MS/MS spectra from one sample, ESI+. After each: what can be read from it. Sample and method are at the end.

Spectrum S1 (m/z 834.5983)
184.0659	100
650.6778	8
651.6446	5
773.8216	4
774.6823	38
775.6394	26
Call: Best ion formula, uncertain: C48H85NO8P+. This scan alone may not settle the call. RT 1232 s.

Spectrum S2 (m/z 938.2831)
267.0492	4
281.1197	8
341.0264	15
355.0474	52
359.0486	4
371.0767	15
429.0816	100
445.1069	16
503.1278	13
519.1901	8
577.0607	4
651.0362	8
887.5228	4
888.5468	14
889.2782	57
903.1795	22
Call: Reads as siloxane background ion. This scan alone may not settle the call. Confidence 0.93. RT 1232 s.

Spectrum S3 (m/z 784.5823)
184.0796	23
600.5724	15	C40H74NO2+
601.5557	5	C40H73O3+
723.6133	10
724.5760	100	C43H81O6P+•
725.5320	30	C41H76NO7P+•
Call: Likely formula C44H82NO8P ([M+H]+, ion C44H83NO8P+). Likely class: Glycerophospholipids. Confidence 0.85. RT 1234 s.

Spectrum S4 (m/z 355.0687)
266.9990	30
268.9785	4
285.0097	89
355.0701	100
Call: Reads as siloxane background ion. Confidence 0.95. RT 1240 s.

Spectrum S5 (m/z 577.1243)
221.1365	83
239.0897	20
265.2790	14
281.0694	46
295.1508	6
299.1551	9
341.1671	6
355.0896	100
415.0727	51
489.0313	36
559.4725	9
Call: Reads as siloxane background ion. This scan alone may not settle the call. Confidence 0.93. RT 1240 s.

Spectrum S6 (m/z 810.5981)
184.0431	100
626.6048	5
750.5930	35	C45H83O6P+•
751.5745	10
Call: Best ion formula, uncertain: C46H85NO8P+. Likely class: Glycerophospholipids. Confidence 0.82. RT 1248 s.

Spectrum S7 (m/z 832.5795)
146.9818	39	C2H5NaO4P+
341.3050	7	C21H41O3+
489.2375	5	C25H39NaO6P+
627.5344	15
649.5167	100
773.5087	17	C43H75NaO8P+ (loss of C3H9N)
832.5823	4	precursor
Call: A weak lead: PC 38:4, C46H84NO8P, [M+Na]+. Confidence 0.50. RT 1251 s.

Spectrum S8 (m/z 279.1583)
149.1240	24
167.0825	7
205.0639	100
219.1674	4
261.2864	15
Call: Ion formula C16H23O4+; adduct and structure open. This scan alone may not settle the call. Much of the strong signal is not assigned to this ion. RT 1259 s.

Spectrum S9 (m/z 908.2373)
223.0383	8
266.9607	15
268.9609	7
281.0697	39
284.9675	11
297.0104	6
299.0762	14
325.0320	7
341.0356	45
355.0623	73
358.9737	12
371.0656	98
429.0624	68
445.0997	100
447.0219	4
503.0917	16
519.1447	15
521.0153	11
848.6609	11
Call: Reads as siloxane background ion. This scan alone may not settle the call. Confidence 0.93. RT 1266 s.

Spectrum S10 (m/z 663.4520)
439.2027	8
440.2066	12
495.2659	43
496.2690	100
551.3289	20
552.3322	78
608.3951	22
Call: [M+H]+ of C42H63O4P, probably Tris(2,4-di-tert-butylphenyl)phosphate, CC(C)(C)c1ccc(OP(=O)(Oc2ccc(C(C)(C)C)cc2C(C)(C)C)Oc2ccc(C(C)(C)C)cc2C(C)(C)C)c(C(C)(C)C)c1. RT 1277 s.

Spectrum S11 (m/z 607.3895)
439.2032	25	C26H32O4P+
495.2657	100	C30H40O4P+
551.3289	25	C34H48O4P+ (loss of C4H8)
Call: Likely formula C38H55O4P ([M+H]+, ion C38H56O4P+). Likely class: Organic phosphoric acids and derivatives. Confidence 0.88. RT 1280 s.
Structure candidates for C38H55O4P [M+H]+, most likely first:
CC(C)(C)c1ccc(OP(=O)(Oc2ccc(C(C)(C)C)cc2C(C)(C)C)Oc2ccc(C(C)(C)C)cc2C(C)(C)C)cc1 (in silico) 0.16
(2-tert-butylphenyl) bis(2,4-ditert-butylphenyl) phosphate, CC(C)(C)c1ccc(OP(=O)(Oc2ccccc2C(C)(C)C)Oc2ccc(C(C)(C)C)cc2C(C)(C)C)c(C(C)(C)C)c1 0.04
none of these 0.80

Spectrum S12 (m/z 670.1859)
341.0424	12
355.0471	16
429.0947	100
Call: Reads as siloxane background ion. This scan alone may not settle the call. Confidence 0.93. RT 1281 s.

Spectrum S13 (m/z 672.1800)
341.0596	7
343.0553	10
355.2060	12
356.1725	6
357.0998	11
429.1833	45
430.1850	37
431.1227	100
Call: Reads as siloxane background ion. This scan alone may not settle the call. Confidence 0.93. RT 1285 s.

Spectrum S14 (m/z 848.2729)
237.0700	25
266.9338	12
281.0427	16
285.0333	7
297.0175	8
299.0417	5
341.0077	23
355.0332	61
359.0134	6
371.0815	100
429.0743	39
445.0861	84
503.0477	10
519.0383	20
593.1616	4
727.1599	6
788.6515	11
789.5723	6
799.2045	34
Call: Reads as siloxane background ion. This scan alone may not settle the call. Confidence 0.93. RT 1287 s.

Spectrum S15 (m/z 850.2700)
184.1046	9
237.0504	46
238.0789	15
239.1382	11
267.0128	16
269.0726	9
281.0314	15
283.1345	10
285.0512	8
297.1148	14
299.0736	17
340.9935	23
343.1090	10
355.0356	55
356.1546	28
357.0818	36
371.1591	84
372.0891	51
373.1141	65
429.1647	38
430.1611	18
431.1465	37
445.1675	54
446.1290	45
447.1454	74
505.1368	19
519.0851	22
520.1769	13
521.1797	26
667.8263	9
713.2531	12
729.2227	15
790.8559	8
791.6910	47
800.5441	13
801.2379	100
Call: Reads as siloxane background ion. This scan alone may not settle the call. Confidence 0.93. RT 1289 s.

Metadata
Species: Homo sapiens
Acquired on: LTQ Orbitrap Velos
Study design: Human hepatocarcinoma cells (Huh7) were infected with Ebola virus or mock-treated and sampled over a 0-72 h time course for lipidomics. The design compares infected cells with time-matched mock controls.
Treatment: mock infection (no virus)
Extract: chloroform/methanol lipid phase (MPLEx)
Material: hepatocarcinoma cell line cells
Time: 8 h
Method: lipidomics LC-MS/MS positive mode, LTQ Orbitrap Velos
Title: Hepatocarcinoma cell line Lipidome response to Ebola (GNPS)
